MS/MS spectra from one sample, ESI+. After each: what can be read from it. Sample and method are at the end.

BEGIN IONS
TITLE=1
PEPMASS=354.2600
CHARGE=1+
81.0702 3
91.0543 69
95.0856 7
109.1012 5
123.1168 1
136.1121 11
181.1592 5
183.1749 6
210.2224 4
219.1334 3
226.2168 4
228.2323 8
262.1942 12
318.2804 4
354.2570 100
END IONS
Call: Fragments with one fitting formula: 136.1121 C9H14N+, 109.1012 C8H13+, 95.0856 C7H11+, 91.0543 C7H7+. No formula scored well. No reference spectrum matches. It comes off at 282 s.

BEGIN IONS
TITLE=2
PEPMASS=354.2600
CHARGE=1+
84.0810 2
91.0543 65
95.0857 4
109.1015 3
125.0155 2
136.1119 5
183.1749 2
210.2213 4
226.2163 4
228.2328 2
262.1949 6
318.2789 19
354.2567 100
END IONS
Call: Fragments with one fitting formula: 136.1119 C9H14N+, 95.0857 C7H11+, 91.0543 C7H7+. No formula scored well. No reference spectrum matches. It comes off at 274 s.

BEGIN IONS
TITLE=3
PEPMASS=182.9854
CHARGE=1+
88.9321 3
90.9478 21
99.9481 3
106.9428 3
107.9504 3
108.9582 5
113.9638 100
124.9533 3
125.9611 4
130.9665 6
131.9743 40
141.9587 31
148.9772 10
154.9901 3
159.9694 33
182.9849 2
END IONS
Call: Reads as inorganic or metal-containing ion. (p = 0.80). It comes off at 272 s.

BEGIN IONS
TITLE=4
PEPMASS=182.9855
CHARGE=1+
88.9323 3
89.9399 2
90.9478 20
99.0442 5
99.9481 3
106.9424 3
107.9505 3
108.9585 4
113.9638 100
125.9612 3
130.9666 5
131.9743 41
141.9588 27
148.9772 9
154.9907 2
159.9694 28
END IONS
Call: Reads as inorganic or metal-containing ion. (p = 0.80). It comes off at 267 s.

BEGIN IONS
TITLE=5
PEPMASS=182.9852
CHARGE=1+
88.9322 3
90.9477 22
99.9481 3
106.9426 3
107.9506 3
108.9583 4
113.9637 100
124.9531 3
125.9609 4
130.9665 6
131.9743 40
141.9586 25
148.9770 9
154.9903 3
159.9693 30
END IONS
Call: Probably not a sample metabolite as such: iron adduct ion, FeC5H7N2O2+. (p = 0.91). It comes off at 277 s.

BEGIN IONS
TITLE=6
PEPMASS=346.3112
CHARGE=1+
91.0543 42 C7H7+
254.2479 30 C16H32NO+ (C7H8 lost)
346.3109 100 C23H40NO+ precursor
END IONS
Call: C23H40NO+; most likely C23H40NO as [M]+. No structure assigned. (p = 0.89). It comes off at 286 s.
Candidates for C23H40NO [M]+, with the chance of each: CC(=O)CCCCCCCCCCCC[N+](C)(C)Cc1ccccc1 0.06; CCCCCCCCCCCC(=O)CC[N+](C)(C)Cc1ccccc1 (in silico) 0.04; CCCCCCCCC(=O)CCCCC[N+](C)(C)Cc1ccccc1 (in silico) 0.03; not listed 0.87

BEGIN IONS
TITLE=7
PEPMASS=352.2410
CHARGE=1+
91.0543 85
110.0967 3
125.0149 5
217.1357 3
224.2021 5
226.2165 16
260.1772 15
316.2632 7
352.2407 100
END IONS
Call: Fragments with one fitting formula: 91.0543 C7H7+. Tentative formulas, best first: C21H35ClNO+ 0.08. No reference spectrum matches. It comes off at 264 s.

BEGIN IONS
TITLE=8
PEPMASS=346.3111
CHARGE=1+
91.0543 45 C7H7+
136.1119 1
254.2478 30 C16H32NO+ (C7H8 lost)
346.3107 100 C23H40NO+ precursor
END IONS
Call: C23H40NO+; most likely C23H40NO as [M]+. No structure assigned. Likely class: Benzene and substituted derivatives. (p = 0.89). It comes off at 276 s.
Candidates for C23H40NO [M]+, with the chance of each: CC(=O)CCCCCCCCCCCC[N+](C)(C)Cc1ccccc1 0.06; CCCCCCCCCCCC(=O)CC[N+](C)(C)Cc1ccccc1 (in silico) 0.04; CCCCCCCCC(=O)CCCCC[N+](C)(C)Cc1ccccc1 (in silico) 0.03; not listed 0.87

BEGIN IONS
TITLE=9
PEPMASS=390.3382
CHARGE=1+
81.0701 4 C6H9+
91.0544 62 C7H7+
95.0858 3 C7H11+
97.0651 9 C6H9O+
111.0806 7 C7H11O+
121.1002 2
123.1171 2
127.0133 2
136.1128 3 C9H14N+
234.1866 2
237.2230 15
248.2004 8 C16H26NO+
255.2328 5 C16H31O2+
282.2790 10 C18H36NO+
298.2731 5 C18H36NO2+ (C7H8 lost)
347.3038 2
352.2407 2
354.2414 3
390.3375 100 C25H44NO2+ precursor
END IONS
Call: C25H44NO2+; most likely C25H44NO2 as [M]+. No structure assigned. (p = 0.85). It comes off at 283 s.

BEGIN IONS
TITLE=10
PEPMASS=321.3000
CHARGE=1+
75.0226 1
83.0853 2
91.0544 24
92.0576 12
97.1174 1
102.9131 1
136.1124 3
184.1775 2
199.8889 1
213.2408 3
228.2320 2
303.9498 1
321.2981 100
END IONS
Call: Fragments with one fitting formula: 136.1124 C9H14N+, 91.0544 C7H7+, 83.0853 C6H11+. No formula scored well. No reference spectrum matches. It comes off at 286 s.

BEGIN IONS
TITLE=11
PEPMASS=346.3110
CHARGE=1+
91.0543 40 C7H7+
136.1120 1
254.2478 27 C16H32NO+ (C7H8 lost)
346.3107 100 C23H40NO+ precursor
END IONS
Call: C23H40NO+; most likely C23H40NO as [M]+. No structure assigned. Likely class: Benzene and substituted derivatives. (p = 0.89). It comes off at 281 s.
Candidates for C23H40NO [M]+, with the chance of each: CC(=O)CCCCCCCCCCCC[N+](C)(C)Cc1ccccc1 0.06; CCCCCCCCCCCC(=O)CC[N+](C)(C)Cc1ccccc1 (in silico) 0.04; CCCCCCCCC(=O)CCCCC[N+](C)(C)Cc1ccccc1 (in silico) 0.03; not listed 0.87

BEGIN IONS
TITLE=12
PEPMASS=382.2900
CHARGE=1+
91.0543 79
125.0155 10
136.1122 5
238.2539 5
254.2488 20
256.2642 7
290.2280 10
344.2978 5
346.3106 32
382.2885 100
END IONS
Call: Fragments with one fitting formula: 136.1122 C9H14N+, 91.0543 C7H7+. No formula scored well. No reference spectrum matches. It comes off at 272 s.

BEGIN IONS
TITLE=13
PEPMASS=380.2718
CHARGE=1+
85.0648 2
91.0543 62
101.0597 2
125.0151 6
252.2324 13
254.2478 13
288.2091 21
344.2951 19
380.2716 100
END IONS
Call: Neutral losses: HCl to 344.2951. Fragments with one fitting formula: 91.0543 C7H7+. No formula scored well. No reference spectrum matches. It comes off at 284 s.

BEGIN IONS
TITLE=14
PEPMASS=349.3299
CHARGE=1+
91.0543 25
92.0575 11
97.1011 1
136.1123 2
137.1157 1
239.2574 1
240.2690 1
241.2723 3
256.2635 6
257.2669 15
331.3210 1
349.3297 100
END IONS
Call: Fragments with one fitting formula: 136.1123 C9H14N+, 91.0543 C7H7+. No formula scored well. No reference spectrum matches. It comes off at 286 s.

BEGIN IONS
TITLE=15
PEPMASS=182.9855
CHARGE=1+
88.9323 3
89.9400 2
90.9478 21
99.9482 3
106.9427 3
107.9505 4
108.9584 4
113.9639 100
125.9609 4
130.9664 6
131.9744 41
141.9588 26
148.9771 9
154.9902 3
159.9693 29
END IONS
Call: Reads as inorganic or metal-containing ion. (p = 0.80). It comes off at 261 s.

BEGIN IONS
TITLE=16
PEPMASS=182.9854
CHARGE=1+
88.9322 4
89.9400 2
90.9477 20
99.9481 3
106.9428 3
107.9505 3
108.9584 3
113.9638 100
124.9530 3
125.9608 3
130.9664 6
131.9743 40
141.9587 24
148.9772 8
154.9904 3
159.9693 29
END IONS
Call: Reads as inorganic or metal-containing ion. (p = 0.80). It comes off at 284 s.

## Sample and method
Species: Cucumis melo
Mass spectrometer: Q Exactive
Time: 5 days
Material: root, start section
Study: bacterized roots
Repository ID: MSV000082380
